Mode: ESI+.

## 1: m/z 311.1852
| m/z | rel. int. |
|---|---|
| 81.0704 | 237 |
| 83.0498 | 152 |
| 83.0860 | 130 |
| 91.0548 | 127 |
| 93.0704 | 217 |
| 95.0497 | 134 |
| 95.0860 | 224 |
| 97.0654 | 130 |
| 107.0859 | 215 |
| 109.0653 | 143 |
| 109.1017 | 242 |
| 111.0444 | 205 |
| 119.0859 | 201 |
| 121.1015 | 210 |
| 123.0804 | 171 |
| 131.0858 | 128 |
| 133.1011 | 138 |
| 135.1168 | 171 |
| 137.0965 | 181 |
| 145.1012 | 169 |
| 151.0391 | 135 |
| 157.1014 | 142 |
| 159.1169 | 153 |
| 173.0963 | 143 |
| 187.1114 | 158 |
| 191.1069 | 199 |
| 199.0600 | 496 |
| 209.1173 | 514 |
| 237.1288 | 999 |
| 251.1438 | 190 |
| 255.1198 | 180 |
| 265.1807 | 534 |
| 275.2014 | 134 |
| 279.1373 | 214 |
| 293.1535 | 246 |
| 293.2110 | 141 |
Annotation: C17H27O5+; most likely C17H26O5 as [M+H]+. No structure assigned. Retention 9.7 min.
Peak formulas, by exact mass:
- 265.1807 C16H25O3+
- 209.1173 C12H17O3+
- 199.0600 C9H11O5+
- 191.1069 C12H15O2+
- 159.1169 C12H15+
- 151.0391 C8H7O3+
- 137.0965 C9H13O+
- 135.1168 C10H15+
- 133.1011 C10H13+
- 131.0858 C10H11+
- 123.0804 C8H11O+
- 121.1015 C9H13+
- 119.0859 C9H11+
- 111.0444 C6H7O2+
- 109.1017 C8H13+
- 109.0653 C7H9O+
- 107.0859 C8H11+
- 97.0654 C6H9O+
- 95.0860 C7H11+
- 95.0497 C6H7O+
- 93.0704 C7H9+
- 91.0548 C7H7+
- 83.0860 C6H11+
- 83.0498 C5H7O+
- 81.0704 C6H9+

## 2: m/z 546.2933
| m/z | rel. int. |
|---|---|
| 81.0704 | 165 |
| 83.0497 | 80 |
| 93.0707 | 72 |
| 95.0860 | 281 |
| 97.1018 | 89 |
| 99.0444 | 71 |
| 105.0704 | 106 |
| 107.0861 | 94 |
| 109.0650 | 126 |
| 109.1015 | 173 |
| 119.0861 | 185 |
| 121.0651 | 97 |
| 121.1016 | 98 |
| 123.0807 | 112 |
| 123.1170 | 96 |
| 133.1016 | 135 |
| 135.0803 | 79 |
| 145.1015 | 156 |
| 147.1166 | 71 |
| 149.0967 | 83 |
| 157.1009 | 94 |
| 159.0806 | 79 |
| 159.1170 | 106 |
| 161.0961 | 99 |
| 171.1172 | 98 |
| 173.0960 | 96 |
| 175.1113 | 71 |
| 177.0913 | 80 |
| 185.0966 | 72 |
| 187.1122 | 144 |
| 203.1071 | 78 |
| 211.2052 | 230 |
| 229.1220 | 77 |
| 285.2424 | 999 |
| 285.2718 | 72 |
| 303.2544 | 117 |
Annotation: Tentatively the lipid SQMG 14:0 (C23H44O11S, [M+NH4]+). Retention 9.7 min.
Peak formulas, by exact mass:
- 303.2544 C17H35O4+
- 285.2424 C17H33O3+
- 203.1071 C13H15O2+
- 187.1122 C13H15O+
- 185.0966 C13H13O+
- 177.0913 C11H13O2+
- 171.1172 C13H15+
- 161.0961 C11H13O+
- 159.1170 C12H15+
- 159.0806 C11H11O+
- 149.0967 C10H13O+
- 147.1166 C11H15+
- 135.0803 C9H11O+
- 133.1016 C10H13+
- 123.1170 C9H15+
- 123.0807 C8H11O+
- 121.1016 C9H13+
- 121.0651 C8H9O+
- 119.0861 C9H11+
- 109.1015 C8H13+
- 109.0650 C7H9O+
- 107.0861 C8H11+
- 105.0704 C8H9+
- 99.0444 C5H7O2+
- 97.1018 C7H13+
- 95.0860 C7H11+
- 93.0707 C7H9+
- 83.0497 C5H7O+
- 81.0704 C6H9+

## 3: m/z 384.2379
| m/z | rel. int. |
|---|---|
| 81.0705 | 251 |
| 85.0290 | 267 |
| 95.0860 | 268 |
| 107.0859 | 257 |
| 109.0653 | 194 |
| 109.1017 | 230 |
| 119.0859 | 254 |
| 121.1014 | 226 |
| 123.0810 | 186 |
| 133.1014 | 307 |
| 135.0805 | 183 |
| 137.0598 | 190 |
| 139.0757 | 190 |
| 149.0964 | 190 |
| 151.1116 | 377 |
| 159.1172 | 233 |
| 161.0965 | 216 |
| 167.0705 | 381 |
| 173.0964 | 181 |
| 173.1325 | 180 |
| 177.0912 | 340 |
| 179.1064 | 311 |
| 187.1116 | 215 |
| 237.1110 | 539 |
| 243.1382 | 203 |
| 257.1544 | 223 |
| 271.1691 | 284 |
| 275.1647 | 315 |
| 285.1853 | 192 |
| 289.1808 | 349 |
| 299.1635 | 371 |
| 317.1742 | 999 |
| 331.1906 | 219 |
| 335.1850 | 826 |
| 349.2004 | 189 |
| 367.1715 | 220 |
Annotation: C20H34NO6+; most likely C20H30O6 as [M+NH4]+. No structure assigned. Retention 9.8 min.
Peak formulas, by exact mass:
- 331.1906 C20H27O4+
- 289.1808 C18H25O3+
- 285.1853 C19H25O2+
- 275.1647 C17H23O3+
- 257.1544 C17H21O2+
- 187.1116 C13H15O+
- 179.1064 C11H15O2+
- 177.0912 C11H13O2+
- 173.1325 C13H17+
- 167.0705 C9H11O3+
- 161.0965 C11H13O+
- 159.1172 C12H15+
- 151.1116 C10H15O+
- 149.0964 C10H13O+
- 139.0757 C8H11O2+
- 137.0598 C8H9O2+
- 135.0805 C9H11O+
- 133.1014 C10H13+
- 123.0810 C8H11O+
- 121.1014 C9H13+
- 119.0859 C9H11+
- 109.1017 C8H13+
- 109.0653 C7H9O+
- 107.0859 C8H11+
- 95.0860 C7H11+
- 85.0290 C4H5O2+
- 81.0705 C6H9+

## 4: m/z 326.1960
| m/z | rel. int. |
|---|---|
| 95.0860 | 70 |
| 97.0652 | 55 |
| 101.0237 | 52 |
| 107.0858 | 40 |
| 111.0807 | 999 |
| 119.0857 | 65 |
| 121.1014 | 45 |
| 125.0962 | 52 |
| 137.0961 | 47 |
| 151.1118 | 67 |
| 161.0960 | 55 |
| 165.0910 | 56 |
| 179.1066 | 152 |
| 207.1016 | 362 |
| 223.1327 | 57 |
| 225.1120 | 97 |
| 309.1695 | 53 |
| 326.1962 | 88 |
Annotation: C17H28NO5+; most likely C17H24O5 as [M+NH4]+. No structure assigned. Retention 9.7 min.
Peak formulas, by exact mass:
- 326.1962 precursor
- 225.1120 C12H17O4+
- 223.1327 C13H19O3+
- 207.1016 C12H15O3+
- 179.1066 C11H15O2+
- 165.0910 C10H13O2+
- 161.0960 C11H13O+
- 151.1118 C10H15O+
- 137.0961 C9H13O+
- 125.0962 C8H13O+
- 121.1014 C9H13+
- 119.0857 C9H11+
- 111.0807 C7H11O+
- 107.0858 C8H11+
- 101.0237 C4H5O3+
- 97.0652 C6H9O+
- 95.0860 C7H11+

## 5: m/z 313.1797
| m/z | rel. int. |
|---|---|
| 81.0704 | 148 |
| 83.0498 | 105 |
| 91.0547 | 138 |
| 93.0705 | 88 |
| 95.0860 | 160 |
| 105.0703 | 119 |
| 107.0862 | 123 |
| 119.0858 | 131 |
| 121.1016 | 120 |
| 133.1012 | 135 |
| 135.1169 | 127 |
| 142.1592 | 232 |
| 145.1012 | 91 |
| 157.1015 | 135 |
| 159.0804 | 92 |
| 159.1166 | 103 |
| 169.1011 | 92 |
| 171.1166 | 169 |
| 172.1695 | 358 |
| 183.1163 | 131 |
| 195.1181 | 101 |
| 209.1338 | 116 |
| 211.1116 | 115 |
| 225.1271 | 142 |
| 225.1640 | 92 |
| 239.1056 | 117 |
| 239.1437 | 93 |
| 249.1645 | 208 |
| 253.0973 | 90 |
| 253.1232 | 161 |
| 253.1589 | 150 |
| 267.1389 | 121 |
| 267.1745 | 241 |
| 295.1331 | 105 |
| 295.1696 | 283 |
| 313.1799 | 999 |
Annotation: Composition C20H25O3+; not identified further. Retention 9.5 min.
Peak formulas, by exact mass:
- 313.1799 precursor
- 295.1696 C20H23O2+
- 267.1745 C19H23O+
- 267.1389 C18H19O2+
- 253.1589 C18H21O+
- 253.1232 C17H17O2+
- 249.1645 C19H21+
- 239.1437 C17H19O+
- 225.1640 C17H21+
- 211.1116 C15H15O+
- 209.1338 C16H17+
- 195.1181 C15H15+
- 171.1166 C13H15+
- 169.1011 C13H13+
- 159.1166 C12H15+
- 159.0804 C11H11O+
- 135.1169 C10H15+
- 133.1012 C10H13+
- 121.1016 C9H13+
- 119.0858 C9H11+
- 107.0862 C8H11+
- 105.0703 C8H9+
- 95.0860 C7H11+
- 93.0705 C7H9+
- 91.0547 C7H7+
- 83.0498 C5H7O+
- 81.0704 C6H9+

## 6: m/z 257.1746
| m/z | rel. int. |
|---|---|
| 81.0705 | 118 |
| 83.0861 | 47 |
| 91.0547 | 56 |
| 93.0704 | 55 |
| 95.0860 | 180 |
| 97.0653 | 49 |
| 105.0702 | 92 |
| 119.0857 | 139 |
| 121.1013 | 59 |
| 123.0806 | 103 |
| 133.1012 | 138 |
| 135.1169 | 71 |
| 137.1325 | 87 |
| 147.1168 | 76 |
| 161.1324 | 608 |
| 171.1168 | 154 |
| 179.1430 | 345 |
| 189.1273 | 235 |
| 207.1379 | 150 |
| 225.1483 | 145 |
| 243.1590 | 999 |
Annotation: Tentatively the lipid FA 13:2;O2 methyl ester (C14H24O4, [M+H]+). Retention 9.6 min.
Peak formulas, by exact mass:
- 243.1590 C13H23O4+
- 207.1379 C13H19O2+
- 189.1273 C13H17O+
- 179.1430 C12H19O+
- 171.1168 C13H15+
- 161.1324 C12H17+
- 147.1168 C11H15+
- 137.1325 C10H17+
- 135.1169 C10H15+
- 133.1012 C10H13+
- 123.0806 C8H11O+
- 121.1013 C9H13+
- 119.0857 C9H11+
- 105.0702 C8H9+
- 97.0653 C6H9O+
- 95.0860 C7H11+
- 93.0704 C7H9+
- 91.0547 C7H7+
- 83.0861 C6H11+
- 81.0705 C6H9+

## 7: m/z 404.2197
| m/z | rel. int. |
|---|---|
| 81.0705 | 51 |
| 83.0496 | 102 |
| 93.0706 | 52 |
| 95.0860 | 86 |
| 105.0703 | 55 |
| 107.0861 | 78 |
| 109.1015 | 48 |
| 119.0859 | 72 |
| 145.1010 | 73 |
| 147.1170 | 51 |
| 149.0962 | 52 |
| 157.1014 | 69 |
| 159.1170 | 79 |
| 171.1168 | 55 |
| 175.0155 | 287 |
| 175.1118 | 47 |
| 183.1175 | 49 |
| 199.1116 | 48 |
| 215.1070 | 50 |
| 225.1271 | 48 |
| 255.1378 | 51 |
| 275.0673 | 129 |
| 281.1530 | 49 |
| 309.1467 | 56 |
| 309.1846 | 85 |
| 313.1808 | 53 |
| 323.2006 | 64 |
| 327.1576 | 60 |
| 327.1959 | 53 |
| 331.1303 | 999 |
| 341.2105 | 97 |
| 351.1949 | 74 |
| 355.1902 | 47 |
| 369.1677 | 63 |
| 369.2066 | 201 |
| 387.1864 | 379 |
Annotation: Ion formula probably C21H35KNO4+. This ion alone may not settle the call. Retention 9.6 min.

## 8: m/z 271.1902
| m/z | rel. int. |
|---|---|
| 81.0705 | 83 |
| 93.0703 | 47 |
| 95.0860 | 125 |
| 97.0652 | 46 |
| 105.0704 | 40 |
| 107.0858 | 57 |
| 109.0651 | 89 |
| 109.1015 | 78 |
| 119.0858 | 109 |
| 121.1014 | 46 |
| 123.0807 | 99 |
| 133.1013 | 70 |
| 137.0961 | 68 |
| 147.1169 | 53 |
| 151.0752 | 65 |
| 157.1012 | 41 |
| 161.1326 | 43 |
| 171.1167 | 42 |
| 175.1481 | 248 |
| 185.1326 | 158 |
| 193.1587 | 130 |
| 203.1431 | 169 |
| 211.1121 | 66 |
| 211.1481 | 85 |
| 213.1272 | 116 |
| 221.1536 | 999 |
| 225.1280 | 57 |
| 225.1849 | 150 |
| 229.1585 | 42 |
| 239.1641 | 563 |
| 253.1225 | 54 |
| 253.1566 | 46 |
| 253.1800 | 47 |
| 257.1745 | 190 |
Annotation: Tentatively the lipid FA 14:2;O2 methyl ester (C15H26O4, [M+H]+). Retention 9.8 min.
Peak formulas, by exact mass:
- 253.1800 C15H25O3+
- 239.1641 C14H23O3+
- 225.1849 C14H25O2+
- 221.1536 C14H21O2+
- 203.1431 C14H19O+
- 193.1587 C13H21O+
- 185.1326 C14H17+
- 175.1481 C13H19+
- 171.1167 C13H15+
- 161.1326 C12H17+
- 147.1169 C11H15+
- 137.0961 C9H13O+
- 133.1013 C10H13+
- 123.0807 C8H11O+
- 121.1014 C9H13+
- 119.0858 C9H11+
- 109.1015 C8H13+
- 109.0651 C7H9O+
- 107.0858 C8H11+
- 105.0704 C8H9+
- 97.0652 C6H9O+
- 95.0860 C7H11+
- 93.0703 C7H9+
- 81.0705 C6H9+

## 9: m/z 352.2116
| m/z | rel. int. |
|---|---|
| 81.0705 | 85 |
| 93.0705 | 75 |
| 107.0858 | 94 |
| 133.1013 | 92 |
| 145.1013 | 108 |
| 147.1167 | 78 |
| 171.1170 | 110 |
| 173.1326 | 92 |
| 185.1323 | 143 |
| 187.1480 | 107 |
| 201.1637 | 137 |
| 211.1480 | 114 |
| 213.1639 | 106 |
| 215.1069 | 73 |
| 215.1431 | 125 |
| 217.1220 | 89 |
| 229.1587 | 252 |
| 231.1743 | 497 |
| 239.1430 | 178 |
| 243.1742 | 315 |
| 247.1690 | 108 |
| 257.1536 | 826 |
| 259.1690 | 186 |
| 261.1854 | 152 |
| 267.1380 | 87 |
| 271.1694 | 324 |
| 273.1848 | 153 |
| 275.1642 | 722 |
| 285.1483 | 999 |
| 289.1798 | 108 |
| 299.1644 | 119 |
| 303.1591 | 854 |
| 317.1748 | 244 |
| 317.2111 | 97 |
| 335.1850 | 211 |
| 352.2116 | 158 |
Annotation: C19H30NO5+; most likely C19H26O5 as [M+NH4]+. No structure assigned. Retention 9.8 min.
Peak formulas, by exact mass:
- 352.2116 precursor
- 317.1748 C19H25O4+
- 303.1591 C18H23O4+
- 299.1644 C19H23O3+
- 289.1798 C18H25O3+
- 275.1642 C17H23O3+
- 271.1694 C18H23O2+
- 267.1380 C18H19O2+
- 261.1854 C17H25O2+
- 257.1536 C17H21O2+
- 239.1430 C17H19O+
- 231.1743 C16H23O+
- 229.1587 C16H21O+
- 215.1431 C15H19O+
- 213.1639 C16H21+
- 211.1480 C16H19+
- 201.1637 C15H21+
- 187.1480 C14H19+
- 185.1323 C14H17+
- 173.1326 C13H17+
- 171.1170 C13H15+
- 147.1167 C11H15+
- 133.1013 C10H13+
- 107.0858 C8H11+
- 93.0705 C7H9+
- 81.0705 C6H9+

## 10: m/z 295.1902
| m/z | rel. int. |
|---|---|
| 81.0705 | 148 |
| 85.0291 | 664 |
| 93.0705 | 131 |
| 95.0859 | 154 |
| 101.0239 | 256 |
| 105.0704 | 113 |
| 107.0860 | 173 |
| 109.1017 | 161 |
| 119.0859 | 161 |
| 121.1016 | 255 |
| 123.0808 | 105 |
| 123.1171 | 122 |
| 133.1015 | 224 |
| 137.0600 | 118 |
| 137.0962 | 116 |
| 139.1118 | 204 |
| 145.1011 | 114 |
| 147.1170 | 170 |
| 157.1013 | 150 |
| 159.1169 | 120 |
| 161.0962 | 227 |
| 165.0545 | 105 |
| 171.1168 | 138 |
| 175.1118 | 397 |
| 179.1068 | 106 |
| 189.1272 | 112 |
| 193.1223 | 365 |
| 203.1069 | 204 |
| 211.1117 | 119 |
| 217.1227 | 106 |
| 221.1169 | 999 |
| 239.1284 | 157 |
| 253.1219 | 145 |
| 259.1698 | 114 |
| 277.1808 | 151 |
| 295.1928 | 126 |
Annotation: C17H27O4+; most likely C17H26O4 as [M+H]+. No structure assigned. Retention 9.6 min.
Peak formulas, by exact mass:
- 295.1928 precursor
- 277.1808 C17H25O3+
- 259.1698 C17H23O2+
- 239.1284 C13H19O4+
- 217.1227 C14H17O2+
- 211.1117 C15H15O+
- 193.1223 C12H17O2+
- 189.1272 C13H17O+
- 179.1068 C11H15O2+
- 175.1118 C12H15O+
- 165.0545 C9H9O3+
- 161.0962 C11H13O+
- 159.1169 C12H15+
- 147.1170 C11H15+
- 139.1118 C9H15O+
- 137.0962 C9H13O+
- 137.0600 C8H9O2+
- 133.1015 C10H13+
- 123.1171 C9H15+
- 123.0808 C8H11O+
- 121.1016 C9H13+
- 119.0859 C9H11+
- 109.1017 C8H13+
- 107.0860 C8H11+
- 105.0704 C8H9+
- 101.0239 C4H5O3+
- 95.0859 C7H11+
- 93.0705 C7H9+
- 85.0291 C4H5O2+
- 81.0705 C6H9+

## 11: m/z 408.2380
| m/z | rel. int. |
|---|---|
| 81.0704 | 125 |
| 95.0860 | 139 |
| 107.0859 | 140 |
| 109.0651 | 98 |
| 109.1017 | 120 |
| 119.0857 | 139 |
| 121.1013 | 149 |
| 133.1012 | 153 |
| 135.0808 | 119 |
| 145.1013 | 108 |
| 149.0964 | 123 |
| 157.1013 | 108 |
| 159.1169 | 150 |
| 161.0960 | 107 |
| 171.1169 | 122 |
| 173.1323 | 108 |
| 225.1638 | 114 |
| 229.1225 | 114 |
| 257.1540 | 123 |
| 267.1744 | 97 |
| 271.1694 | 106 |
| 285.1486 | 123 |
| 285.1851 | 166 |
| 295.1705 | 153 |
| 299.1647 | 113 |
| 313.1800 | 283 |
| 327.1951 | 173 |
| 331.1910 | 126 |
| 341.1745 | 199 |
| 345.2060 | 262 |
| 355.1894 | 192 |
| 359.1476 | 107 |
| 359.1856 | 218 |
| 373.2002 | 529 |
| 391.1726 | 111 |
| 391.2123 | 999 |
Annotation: Tentatively COc1c(C(C)C)c(O)c(O)c2c1C(OC)C1OC(=O)C23CCCC(C)(C)C13 or a related isomer (C22H30O6, [M+NH4]+). Retention 9.6 min.
Peak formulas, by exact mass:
- 391.2123 C22H31O6+
- 359.1856 C21H27O5+
- 345.2060 C21H29O4+
- 331.1910 C20H27O4+
- 313.1800 C20H25O3+
- 299.1647 C19H23O3+
- 295.1705 C20H23O2+
- 285.1851 C19H25O2+
- 271.1694 C18H23O2+
- 267.1744 C19H23O+
- 257.1540 C17H21O2+
- 229.1225 C15H17O2+
- 225.1638 C17H21+
- 173.1323 C13H17+
- 171.1169 C13H15+
- 161.0960 C11H13O+
- 159.1169 C12H15+
- 149.0964 C10H13O+
- 135.0808 C9H11O+
- 133.1012 C10H13+
- 121.1013 C9H13+
- 119.0857 C9H11+
- 109.1017 C8H13+
- 109.0651 C7H9O+
- 107.0859 C8H11+
- 95.0860 C7H11+
- 81.0704 C6H9+

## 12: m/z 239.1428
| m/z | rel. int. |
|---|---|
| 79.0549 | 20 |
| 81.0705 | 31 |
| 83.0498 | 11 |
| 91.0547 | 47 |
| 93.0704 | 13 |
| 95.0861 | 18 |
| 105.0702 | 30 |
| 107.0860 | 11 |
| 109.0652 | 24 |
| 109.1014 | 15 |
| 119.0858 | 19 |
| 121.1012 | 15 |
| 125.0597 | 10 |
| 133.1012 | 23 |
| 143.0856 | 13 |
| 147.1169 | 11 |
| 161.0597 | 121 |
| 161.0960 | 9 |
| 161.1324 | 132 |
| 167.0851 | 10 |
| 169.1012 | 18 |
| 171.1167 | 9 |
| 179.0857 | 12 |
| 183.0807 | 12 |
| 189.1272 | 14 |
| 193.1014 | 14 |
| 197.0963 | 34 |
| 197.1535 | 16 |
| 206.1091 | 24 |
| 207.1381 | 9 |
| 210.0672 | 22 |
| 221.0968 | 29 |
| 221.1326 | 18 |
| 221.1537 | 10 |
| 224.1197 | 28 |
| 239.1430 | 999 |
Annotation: Ion formula probably C17H19O+. A better scan would help confirm this. Retention 9.9 min.
Peak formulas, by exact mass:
- 239.1430 precursor
- 224.1197 C16H16O+•
- 221.1326 C17H17+
- 206.1091 C16H14+•
- 197.0963 C14H13O+
- 193.1014 C15H13+
- 189.1272 C13H17O+
- 183.0807 C13H11O+
- 179.0857 C14H11+
- 171.1167 C13H15+
- 169.1012 C13H13+
- 167.0851 C13H11+
- 161.0960 C11H13O+
- 147.1169 C11H15+
- 143.0856 C11H11+
- 133.1012 C10H13+
- 121.1012 C9H13+
- 119.0858 C9H11+
- 109.1014 C8H13+
- 109.0652 C7H9O+
- 107.0860 C8H11+
- 105.0702 C8H9+
- 95.0861 C7H11+
- 93.0704 C7H9+
- 91.0547 C7H7+
- 83.0498 C5H7O+
- 81.0705 C6H9+
- 79.0549 C6H7+

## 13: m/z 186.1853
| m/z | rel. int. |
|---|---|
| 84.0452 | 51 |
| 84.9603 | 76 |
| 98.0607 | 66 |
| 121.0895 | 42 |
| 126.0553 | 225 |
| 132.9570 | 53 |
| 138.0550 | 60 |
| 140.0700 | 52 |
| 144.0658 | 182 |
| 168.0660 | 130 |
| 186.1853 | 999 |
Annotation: Ion formula probably C11H24NO+. A better scan would help confirm this. Retention 9.7 min.

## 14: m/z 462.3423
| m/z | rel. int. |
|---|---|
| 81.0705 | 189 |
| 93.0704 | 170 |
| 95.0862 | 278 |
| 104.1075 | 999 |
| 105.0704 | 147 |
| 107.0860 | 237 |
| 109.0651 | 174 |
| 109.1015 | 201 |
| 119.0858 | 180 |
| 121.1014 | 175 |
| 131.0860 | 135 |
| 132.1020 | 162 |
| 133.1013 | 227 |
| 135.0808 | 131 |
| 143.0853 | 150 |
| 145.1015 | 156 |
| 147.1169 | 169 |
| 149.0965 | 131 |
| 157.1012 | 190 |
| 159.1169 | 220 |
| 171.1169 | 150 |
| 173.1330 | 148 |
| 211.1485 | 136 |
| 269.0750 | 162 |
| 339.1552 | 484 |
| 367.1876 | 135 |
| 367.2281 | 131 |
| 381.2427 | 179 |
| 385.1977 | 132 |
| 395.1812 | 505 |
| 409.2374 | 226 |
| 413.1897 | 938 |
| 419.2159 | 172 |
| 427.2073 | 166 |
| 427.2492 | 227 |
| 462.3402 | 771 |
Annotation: Small ions: 173.1330 C13H17+, 171.1169 C13H15+, 159.1169 C12H15+, 149.0965 C10H13O+, 147.1169 C11H15+, 135.0808 C9H11O+, 133.1013 C10H13+, 131.0860 C10H11+, 121.1014 C9H13+, 119.0858 C9H11+, 109.1015 C8H13+, 109.0651 C7H9O+, 107.0860 C8H11+, 105.0704 C8H9+, 104.1075 C5H14NO+, 95.0862 C7H11+, 93.0704 C7H9+, 81.0705 C6H9+. Possible markers: 104.1075 (choline). Retention 9.9 min.

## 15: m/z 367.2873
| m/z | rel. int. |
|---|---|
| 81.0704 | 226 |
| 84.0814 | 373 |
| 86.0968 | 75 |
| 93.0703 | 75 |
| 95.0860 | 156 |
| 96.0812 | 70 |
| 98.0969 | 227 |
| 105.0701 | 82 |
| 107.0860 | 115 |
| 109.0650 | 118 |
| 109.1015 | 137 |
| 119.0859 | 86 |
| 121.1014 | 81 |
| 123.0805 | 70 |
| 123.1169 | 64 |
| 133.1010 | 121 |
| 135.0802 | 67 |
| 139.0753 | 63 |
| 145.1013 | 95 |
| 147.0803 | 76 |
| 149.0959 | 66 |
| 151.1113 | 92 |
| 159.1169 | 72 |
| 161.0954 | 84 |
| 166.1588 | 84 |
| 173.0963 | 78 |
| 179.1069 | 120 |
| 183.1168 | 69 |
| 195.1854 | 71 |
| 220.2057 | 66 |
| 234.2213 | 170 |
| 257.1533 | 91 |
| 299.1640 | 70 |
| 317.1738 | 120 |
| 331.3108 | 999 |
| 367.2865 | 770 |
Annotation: Small ions: 159.1169 C12H15+, 123.1169 C9H15+, 123.0805 C8H11O+, 121.1014 C9H13+, 119.0859 C9H11+, 109.1015 C8H13+, 109.0650 C7H9O+, 107.0860 C8H11+, 105.0701 C8H9+, 98.0969 C6H12N+, 96.0812 C6H10N+, 95.0860 C7H11+, 93.0703 C7H9+, 86.0968 C5H12N+, 84.0814 C5H10N+, 81.0704 C6H9+. Possible markers: 84.0814 (lysine or pipecolate immonium). Retention 9.7 min.

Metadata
Source given for the study: environmental samples
MS platform: Q Exactive
Preparation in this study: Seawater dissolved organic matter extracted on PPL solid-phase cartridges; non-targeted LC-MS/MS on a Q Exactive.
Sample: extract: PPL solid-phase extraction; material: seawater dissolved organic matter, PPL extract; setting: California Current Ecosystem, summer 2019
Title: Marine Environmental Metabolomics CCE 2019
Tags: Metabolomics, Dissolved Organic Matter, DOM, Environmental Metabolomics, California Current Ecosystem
